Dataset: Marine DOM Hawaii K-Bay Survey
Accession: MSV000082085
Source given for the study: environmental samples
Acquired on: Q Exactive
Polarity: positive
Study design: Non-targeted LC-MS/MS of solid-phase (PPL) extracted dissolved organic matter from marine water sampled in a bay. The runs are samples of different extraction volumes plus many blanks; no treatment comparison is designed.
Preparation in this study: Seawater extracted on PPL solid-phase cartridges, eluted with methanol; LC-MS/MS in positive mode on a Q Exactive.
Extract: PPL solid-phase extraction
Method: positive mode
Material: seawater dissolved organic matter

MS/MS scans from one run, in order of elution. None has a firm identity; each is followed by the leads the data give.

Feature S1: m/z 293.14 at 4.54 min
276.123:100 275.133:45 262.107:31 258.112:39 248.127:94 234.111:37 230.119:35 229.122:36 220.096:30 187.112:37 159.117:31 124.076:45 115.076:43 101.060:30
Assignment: By mass alone: 159.117 C12H15+. Formula: undetermined. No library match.

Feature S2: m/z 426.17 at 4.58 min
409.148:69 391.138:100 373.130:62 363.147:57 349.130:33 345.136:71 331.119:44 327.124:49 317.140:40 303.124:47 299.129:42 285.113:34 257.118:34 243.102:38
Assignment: Formula: undetermined. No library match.

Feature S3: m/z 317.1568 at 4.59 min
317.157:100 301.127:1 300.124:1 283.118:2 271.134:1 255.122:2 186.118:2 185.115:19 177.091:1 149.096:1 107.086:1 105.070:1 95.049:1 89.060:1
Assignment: By mass alone: 107.086 C8H11+, 105.070 C8H9+, 89.060 C4H9O2+. Formula: undetermined. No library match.
